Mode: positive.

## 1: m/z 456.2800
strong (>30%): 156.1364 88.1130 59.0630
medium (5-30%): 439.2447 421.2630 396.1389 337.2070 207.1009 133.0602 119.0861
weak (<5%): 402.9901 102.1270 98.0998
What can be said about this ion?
Low-mass fragments fit 119.0861 C9H11+, 88.1130 C5H14N+. No formula scored well. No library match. Elutes at 67 s.

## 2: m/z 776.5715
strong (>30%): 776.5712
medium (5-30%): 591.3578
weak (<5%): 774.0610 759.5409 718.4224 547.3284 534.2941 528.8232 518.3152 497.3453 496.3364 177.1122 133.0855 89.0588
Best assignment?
Likely formula C38H78O14 ([M+NH4]+, ion C38H82NO14+). Likely class: Organooxygen compounds. Elutes at 93 s.
Candidates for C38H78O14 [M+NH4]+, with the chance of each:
- CCCCCCCCCCCCOCCOCCOCCOCCOCCOCCOCCOCCOCCOCCOCCOCCOCCO: 21%
- other: 79%

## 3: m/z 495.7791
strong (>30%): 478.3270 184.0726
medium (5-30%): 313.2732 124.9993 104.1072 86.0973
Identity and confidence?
Low-mass fragments fit 104.1072 C5H14NO+, 86.0973 C5H12N+. No formula scored well. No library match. Elutes at 99 s.

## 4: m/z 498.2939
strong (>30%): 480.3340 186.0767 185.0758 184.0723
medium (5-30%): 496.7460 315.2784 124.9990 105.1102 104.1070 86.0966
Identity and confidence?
Low-mass fragments fit 104.1070 C5H14NO+, 86.0966 C5H12N+. No formula scored well. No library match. Elutes at 102 s.

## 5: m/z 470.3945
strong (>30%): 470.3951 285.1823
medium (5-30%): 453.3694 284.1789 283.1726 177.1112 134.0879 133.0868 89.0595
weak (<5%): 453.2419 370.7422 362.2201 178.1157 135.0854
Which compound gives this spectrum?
Neutral losses: NH3 to 453.3694. Ion formula probably C24H54NO7+. The selected precursor is its M+2 isotope peak. Elutes at 104 s.

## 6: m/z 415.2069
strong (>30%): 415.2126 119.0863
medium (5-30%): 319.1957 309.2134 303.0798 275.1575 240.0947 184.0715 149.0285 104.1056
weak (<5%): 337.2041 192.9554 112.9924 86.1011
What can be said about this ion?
Low-mass fragments fit 119.0863 C9H11+. No formula scored well. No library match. Elutes at 116 s.

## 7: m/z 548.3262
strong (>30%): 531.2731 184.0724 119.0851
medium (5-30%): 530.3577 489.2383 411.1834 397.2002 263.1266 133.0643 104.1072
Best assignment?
Low-mass fragments fit 119.0851 C9H11+, 104.1072 C5H14NO+. No formula scored well. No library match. Elutes at 122 s.

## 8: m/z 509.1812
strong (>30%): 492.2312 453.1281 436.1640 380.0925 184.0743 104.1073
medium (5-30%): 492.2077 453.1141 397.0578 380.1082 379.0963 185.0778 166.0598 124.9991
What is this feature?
Neutral losses: C12H20O10 to 185.0778. Low-mass fragments fit 104.1073 C5H14NO+. No formula scored well. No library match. Elutes at 135 s.

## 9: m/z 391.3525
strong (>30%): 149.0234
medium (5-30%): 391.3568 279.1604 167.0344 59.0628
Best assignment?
Ion formula C21H47N2O4+; adduct and structure open. Another ion of the same compound would help confirm this. Elutes at 137 s.

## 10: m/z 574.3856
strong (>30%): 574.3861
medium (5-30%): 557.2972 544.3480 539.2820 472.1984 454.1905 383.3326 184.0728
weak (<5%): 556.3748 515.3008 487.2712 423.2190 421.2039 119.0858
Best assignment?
Neutral losses: H2O to 556.3748. Ion formula probably C30H57NO7P+. Elutes at 138 s.

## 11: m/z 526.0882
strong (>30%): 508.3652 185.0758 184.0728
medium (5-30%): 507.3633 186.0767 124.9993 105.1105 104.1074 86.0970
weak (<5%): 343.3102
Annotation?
Low-mass fragments fit 104.1074 C5H14NO+, 86.0970 C5H12N+. No formula scored well. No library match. Elutes at 143 s.

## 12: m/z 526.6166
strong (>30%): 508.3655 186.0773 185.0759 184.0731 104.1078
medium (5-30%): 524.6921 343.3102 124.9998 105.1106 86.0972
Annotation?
Low-mass fragments fit 104.1078 C5H14NO+, 86.0972 C5H12N+. No formula scored well. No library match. Elutes at 145 s.

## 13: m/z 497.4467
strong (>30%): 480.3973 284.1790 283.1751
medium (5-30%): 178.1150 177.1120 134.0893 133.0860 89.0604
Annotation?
Low-mass fragments fit 133.0860 C6H13O3+, 89.0604 C4H9O2+. No formula scored well. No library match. Elutes at 150 s.

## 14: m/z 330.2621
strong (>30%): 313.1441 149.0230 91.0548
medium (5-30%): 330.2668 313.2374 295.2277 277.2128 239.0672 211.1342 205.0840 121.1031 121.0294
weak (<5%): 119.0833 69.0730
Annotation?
Ion formula C18H36NO4+; adduct and structure open. Elutes at 185 s.

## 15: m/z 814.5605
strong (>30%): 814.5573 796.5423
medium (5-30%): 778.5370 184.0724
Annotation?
Ion formula probably C44H81NO10P+. Elutes at 195 s.

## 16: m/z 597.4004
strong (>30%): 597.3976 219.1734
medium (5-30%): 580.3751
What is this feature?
Ranked ion formulas (unconfirmed): C34H53N4O5+ 0.57. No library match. Elutes at 205 s.

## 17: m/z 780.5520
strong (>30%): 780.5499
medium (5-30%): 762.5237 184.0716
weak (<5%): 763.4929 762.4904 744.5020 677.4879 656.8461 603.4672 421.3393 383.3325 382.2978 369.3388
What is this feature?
Ion formula C44H79NO8P+; adduct and structure open. Elutes at 220 s.

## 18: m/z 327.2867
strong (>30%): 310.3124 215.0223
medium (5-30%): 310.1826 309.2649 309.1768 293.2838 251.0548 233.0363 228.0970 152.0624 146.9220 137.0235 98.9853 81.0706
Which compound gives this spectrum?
Low-mass fragments fit 81.0706 C6H9+. No formula scored well. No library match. Elutes at 226 s.

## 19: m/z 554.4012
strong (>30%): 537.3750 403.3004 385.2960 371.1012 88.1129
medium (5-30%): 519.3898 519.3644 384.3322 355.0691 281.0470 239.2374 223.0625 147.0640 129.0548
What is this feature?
Neutral losses: NH3 to 537.3750. Low-mass fragments fit 129.0548 C6H9O3+, 88.1129 C5H14N+. No formula scored well. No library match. Elutes at 242 s.

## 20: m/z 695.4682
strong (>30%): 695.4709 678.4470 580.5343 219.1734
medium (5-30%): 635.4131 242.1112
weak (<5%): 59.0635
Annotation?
Ion formula probably C40H63N4O6+. Elutes at 245 s.

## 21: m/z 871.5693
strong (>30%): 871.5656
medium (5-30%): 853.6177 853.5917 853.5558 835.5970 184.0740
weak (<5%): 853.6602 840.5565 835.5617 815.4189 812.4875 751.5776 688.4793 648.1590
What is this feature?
Ion formula probably C50H81NO9P+. The selected precursor is its M+1 isotope peak. Elutes at 253 s.

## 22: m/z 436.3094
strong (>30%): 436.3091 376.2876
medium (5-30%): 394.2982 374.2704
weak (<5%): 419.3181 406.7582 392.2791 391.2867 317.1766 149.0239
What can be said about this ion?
Neutral losses: C2H2O to 394.2982, C2H4O2 to 376.2876. Ranked ion formulas (unconfirmed): C22H46NO5S+ 0.21. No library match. Elutes at 270 s.

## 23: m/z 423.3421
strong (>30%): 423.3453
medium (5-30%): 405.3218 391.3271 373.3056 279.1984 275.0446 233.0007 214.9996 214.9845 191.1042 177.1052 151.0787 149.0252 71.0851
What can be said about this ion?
Low-mass fragments fit 71.0851 C5H11+. No formula scored well. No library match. Elutes at 300 s.

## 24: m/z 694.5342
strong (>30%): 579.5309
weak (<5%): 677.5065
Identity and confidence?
Ranked ion formulas (unconfirmed): C39H72N3O7+ 0.21. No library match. Elutes at 307 s.

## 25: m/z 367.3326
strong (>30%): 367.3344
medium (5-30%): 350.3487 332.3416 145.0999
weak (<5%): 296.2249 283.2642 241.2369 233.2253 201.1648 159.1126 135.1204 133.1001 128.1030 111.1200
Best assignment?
No formula scored well. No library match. Elutes at 323 s.

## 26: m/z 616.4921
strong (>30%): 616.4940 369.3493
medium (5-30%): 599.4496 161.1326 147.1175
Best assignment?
Low-mass fragments fit 161.1326 C12H17+, 147.1175 C11H15+. No formula scored well. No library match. Elutes at 326 s.

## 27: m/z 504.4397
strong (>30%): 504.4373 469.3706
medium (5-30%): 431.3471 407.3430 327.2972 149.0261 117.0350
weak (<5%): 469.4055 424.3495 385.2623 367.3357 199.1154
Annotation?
Ion formula probably C30H59NNaO3+. Another ion of the same compound would help confirm this. Elutes at 331 s.

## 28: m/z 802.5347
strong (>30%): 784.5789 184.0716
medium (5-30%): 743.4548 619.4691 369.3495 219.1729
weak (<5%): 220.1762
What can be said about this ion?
Ion formula probably C44H78NNaO8P+. Another ion of the same compound would help confirm this. Elutes at 332 s.

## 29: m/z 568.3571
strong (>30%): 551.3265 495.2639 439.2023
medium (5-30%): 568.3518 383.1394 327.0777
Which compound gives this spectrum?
Likely formula C34H47O4P ([M+NH4]+, ion C34H51NO4P+). Elutes at 343 s.
Candidates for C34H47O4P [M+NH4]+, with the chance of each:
- bis(2,4-ditert-butylphenyl) phenyl phosphate, CC(C)(C)c1ccc(OP(=O)(Oc2ccccc2)Oc2ccc(C(C)(C)C)cc2C(C)(C)C)c(C(C)(C)C)c1: 22%
- CC(C)(C)c1ccc(OP(=O)(Oc2ccc(C(C)(C)C)cc2)Oc2ccc(C(C)(C)C)cc2C(C)(C)C)cc1 (in silico): 12%
- other: 66%

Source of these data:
Sample origin: Rattus norvegicus
Run details: feeding state: Fed; material: plasma; genotype: high capacity runner; treatment: caloric restriction 40%; method: reversed phase LC-QTOF; time: 52 weeks of diet
Study: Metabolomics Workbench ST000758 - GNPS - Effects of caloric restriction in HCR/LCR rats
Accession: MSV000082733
